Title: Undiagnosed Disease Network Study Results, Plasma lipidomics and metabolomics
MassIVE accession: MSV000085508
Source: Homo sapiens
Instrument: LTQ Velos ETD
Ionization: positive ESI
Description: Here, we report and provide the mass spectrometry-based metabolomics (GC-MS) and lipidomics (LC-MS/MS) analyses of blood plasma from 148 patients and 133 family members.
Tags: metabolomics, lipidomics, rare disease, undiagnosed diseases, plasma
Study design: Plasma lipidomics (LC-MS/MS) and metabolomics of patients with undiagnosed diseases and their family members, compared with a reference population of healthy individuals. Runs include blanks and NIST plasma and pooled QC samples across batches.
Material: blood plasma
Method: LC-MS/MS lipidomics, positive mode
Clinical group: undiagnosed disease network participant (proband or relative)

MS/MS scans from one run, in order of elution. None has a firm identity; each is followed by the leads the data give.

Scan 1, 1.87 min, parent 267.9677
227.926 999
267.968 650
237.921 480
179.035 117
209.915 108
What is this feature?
Likely inorganic or metal-containing ion. Estimated probability 0.80.

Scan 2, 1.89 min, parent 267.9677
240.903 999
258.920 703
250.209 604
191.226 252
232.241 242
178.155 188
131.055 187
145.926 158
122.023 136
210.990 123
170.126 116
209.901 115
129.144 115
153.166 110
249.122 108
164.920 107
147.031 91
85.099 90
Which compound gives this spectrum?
Likely inorganic or metal-containing ion. A better scan would help confirm this. Estimated probability 0.78.

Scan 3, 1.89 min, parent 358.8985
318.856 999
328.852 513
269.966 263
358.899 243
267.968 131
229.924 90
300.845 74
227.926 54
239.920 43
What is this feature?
Likely inorganic or metal-containing ion. Estimated probability 0.80.

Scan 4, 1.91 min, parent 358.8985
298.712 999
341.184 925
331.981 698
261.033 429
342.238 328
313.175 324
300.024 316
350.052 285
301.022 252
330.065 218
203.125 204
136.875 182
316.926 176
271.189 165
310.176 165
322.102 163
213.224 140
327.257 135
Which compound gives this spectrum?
Likely inorganic or metal-containing ion. A better scan would help confirm this. Estimated probability 0.78.

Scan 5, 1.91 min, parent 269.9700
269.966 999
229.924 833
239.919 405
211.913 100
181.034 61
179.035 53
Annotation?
Likely inorganic or metal-containing ion. Estimated probability 0.80.

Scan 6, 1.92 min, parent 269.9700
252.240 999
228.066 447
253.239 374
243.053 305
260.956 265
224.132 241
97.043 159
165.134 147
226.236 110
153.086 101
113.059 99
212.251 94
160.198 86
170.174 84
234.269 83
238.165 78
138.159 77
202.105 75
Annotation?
Likely inorganic or metal-containing ion. A better scan would help confirm this. Estimated probability 0.78.

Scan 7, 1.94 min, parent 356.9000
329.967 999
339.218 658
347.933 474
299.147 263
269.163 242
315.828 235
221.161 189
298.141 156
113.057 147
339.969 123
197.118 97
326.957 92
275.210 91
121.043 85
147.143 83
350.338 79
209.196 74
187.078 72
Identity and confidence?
Likely inorganic or metal-containing ion. A better scan would help confirm this. Estimated probability 0.78.

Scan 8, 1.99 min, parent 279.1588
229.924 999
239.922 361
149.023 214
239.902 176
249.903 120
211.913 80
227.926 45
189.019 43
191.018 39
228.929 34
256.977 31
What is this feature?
Best ion formula, uncertain: C16H23O4+. Much of the strong signal is not assigned to this ion.

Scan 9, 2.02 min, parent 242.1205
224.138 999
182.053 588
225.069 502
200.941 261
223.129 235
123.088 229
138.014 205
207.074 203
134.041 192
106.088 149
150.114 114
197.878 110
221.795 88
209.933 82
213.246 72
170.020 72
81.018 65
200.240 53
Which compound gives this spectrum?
Best ion formula, uncertain: C12H20NO2S+. A better scan would help confirm this. Much of the strong signal is not assigned to this ion.

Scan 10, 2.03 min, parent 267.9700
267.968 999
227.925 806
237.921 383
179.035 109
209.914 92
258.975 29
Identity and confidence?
Likely inorganic or metal-containing ion. Estimated probability 0.80.

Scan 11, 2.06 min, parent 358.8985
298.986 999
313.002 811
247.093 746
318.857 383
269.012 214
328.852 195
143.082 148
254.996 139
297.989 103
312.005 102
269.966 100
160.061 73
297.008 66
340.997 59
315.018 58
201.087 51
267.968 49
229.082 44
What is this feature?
Likely inorganic or metal-containing ion. A better scan would help confirm this. Estimated probability 0.78.

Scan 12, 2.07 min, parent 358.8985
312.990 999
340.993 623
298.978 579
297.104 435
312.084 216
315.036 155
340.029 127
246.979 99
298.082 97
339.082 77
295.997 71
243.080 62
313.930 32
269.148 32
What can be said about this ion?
Likely inorganic or metal-containing ion. A better scan would help confirm this. Estimated probability 0.78.

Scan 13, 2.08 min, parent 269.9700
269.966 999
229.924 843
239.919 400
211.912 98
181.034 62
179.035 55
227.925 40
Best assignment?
Likely inorganic or metal-containing ion. Estimated probability 0.80.

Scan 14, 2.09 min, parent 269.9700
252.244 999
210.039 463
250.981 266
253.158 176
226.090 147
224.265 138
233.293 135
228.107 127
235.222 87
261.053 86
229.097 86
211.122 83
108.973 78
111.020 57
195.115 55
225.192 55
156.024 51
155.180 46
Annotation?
Likely inorganic or metal-containing ion. A better scan would help confirm this. Estimated probability 0.78.

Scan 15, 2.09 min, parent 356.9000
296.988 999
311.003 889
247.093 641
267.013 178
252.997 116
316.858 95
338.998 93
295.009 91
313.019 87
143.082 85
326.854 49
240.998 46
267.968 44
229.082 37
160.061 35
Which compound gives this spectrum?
Likely inorganic or metal-containing ion. A better scan would help confirm this. Estimated probability 0.78.
